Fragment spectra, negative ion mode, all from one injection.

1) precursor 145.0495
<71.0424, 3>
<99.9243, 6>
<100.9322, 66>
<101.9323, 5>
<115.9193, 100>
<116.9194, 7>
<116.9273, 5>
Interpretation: Likely inorganic or metal-containing ion. The spectrum may be mixed. Eluted at 41.0 min. Collision energy 21.5.

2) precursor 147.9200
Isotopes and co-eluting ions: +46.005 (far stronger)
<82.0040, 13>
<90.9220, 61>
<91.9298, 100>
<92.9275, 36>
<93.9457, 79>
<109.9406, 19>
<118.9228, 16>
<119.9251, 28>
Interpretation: Likely inorganic or metal-containing ion. Eluted at 40.9 min. Collision energy 21.5.

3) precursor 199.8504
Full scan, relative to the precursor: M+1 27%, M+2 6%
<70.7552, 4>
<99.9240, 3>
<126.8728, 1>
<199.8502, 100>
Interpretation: Likely inorganic or metal-containing ion. This scan alone may not settle the call. Eluted at 41.0 min. Collision energy 21.5.

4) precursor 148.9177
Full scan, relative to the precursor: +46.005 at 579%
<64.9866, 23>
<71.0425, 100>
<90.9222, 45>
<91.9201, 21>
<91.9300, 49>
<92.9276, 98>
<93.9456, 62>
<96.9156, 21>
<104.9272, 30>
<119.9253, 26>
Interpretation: Likely inorganic or metal-containing ion. Eluted at 40.9 min. Collision energy 21.5.

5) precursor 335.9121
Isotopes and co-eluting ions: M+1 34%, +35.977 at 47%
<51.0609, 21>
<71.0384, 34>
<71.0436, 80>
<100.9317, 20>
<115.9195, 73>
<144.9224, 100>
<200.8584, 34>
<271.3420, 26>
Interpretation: Likely inorganic or metal-containing ion. Eluted at 41.0 min. Collision energy 21.5.

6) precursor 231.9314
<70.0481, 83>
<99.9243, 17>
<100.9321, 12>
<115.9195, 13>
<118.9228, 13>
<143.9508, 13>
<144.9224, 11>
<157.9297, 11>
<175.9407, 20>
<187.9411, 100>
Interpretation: Likely inorganic or metal-containing ion. Eluted at 41.0 min. Collision energy 21.5.

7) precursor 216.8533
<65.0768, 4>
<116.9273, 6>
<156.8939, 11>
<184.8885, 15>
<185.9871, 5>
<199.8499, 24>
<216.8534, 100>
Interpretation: Likely inorganic or metal-containing ion. Eluted at 41.0 min. Collision energy 21.5.

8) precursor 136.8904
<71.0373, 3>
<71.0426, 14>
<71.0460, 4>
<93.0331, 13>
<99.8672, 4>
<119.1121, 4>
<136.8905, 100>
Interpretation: Likely inorganic or metal-containing ion. This scan alone may not settle the call. Eluted at 41.0 min. Collision energy 21.5.

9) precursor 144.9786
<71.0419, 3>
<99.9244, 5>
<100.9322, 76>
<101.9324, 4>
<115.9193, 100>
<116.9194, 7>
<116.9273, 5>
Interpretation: Likely inorganic or metal-containing ion. The spectrum may be mixed. Eluted at 41.0 min. Collision energy 21.5.

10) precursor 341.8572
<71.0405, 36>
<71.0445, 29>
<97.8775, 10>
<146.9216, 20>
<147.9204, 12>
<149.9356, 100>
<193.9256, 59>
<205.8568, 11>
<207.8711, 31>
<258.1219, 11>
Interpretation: Likely inorganic or metal-containing ion. Eluted at 40.9 min. Collision energy 21.5.

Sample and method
Organism: Solanum lycopersicum
Instrument: Thermo Q Exactive Plus Orbitrap
Strain: Moneymaker
Treatment: control (no waterlogging)
Method: C30 reversed phase, negative mode
Extract: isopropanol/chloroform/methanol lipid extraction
Material: roots
Title: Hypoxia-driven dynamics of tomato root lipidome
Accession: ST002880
